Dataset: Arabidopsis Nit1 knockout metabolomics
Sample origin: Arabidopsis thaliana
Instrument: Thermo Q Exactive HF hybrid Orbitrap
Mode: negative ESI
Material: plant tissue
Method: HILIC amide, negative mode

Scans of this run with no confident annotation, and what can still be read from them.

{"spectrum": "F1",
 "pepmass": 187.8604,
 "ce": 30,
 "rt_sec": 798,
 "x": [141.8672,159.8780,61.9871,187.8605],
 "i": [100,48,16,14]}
Reads as inorganic or metal-containing ion. (p = 0.80)

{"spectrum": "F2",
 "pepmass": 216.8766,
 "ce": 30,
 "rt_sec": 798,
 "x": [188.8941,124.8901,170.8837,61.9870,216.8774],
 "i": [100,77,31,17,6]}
Reads as inorganic or metal-containing ion. (p = 0.80)

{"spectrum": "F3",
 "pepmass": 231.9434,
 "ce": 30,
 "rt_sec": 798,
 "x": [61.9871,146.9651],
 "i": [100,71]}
Reads as inorganic or metal-containing ion. (p = 0.80)

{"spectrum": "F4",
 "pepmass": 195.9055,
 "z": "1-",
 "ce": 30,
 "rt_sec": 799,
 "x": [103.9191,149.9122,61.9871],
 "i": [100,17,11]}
Reads as inorganic or metal-containing ion. (p = 0.80)

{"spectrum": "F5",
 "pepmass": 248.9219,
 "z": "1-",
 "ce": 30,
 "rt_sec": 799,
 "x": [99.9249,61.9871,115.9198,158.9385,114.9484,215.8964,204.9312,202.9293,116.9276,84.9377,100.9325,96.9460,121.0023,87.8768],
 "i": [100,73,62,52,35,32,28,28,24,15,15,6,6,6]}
Reads as inorganic or metal-containing ion. (p = 0.80)

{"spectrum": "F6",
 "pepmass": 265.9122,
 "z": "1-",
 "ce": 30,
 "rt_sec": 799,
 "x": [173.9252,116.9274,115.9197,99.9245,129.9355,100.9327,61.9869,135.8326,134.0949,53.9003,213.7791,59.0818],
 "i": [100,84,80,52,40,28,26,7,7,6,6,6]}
Reads as inorganic or metal-containing ion. (p = 0.80)

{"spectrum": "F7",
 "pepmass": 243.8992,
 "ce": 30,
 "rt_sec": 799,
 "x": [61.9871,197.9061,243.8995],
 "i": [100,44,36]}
Reads as inorganic or metal-containing ion. This scan alone may not settle the call. (p = 0.78)

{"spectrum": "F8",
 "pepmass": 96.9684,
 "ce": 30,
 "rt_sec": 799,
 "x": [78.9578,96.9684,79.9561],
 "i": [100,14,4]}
Reads as inorganic or metal-containing ion. (p = 0.65)

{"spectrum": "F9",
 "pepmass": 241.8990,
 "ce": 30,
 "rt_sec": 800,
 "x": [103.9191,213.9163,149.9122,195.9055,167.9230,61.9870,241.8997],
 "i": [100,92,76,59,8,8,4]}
Reads as inorganic or metal-containing ion. (p = 0.80)

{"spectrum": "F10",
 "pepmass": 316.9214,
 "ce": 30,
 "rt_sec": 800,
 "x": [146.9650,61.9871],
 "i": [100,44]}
Likely salt cluster ion: N4O12Na3-. This scan alone may not settle the call. (p = 0.88)

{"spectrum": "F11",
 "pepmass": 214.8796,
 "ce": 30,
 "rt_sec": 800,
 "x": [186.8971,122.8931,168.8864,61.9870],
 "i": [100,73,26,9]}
Reads as inorganic or metal-containing ion. (p = 0.80)

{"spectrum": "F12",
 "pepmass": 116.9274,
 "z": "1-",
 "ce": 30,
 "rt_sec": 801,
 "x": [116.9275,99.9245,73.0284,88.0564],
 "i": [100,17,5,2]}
Reads as inorganic or metal-containing ion. This scan alone may not settle the call. (p = 0.77)

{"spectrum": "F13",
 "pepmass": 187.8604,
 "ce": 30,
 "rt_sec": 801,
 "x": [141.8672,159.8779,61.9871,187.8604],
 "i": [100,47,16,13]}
Reads as inorganic or metal-containing ion. (p = 0.80)

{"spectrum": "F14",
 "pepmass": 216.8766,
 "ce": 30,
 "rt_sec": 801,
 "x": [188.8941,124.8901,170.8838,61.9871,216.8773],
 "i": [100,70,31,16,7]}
Reads as inorganic or metal-containing ion. (p = 0.80)

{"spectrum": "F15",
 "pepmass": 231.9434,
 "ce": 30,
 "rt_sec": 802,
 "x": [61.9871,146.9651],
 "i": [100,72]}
Reads as inorganic or metal-containing ion. (p = 0.80)

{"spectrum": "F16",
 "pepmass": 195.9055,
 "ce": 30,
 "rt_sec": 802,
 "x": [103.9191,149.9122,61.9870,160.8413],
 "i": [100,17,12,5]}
Reads as inorganic or metal-containing ion. (p = 0.80)

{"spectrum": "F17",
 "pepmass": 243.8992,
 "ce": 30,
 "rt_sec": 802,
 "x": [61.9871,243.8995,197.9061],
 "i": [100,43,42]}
Reads as inorganic or metal-containing ion. This scan alone may not settle the call. (p = 0.78)

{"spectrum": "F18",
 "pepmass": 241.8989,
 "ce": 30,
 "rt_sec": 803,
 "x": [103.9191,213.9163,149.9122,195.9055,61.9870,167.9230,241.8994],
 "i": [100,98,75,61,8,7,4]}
Reads as inorganic or metal-containing ion. (p = 0.80)

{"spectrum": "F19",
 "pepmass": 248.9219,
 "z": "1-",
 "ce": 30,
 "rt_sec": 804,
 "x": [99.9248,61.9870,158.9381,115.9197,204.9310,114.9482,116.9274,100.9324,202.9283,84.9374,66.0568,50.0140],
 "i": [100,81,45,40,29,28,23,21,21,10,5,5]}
Reads as inorganic or metal-containing ion. (p = 0.80)
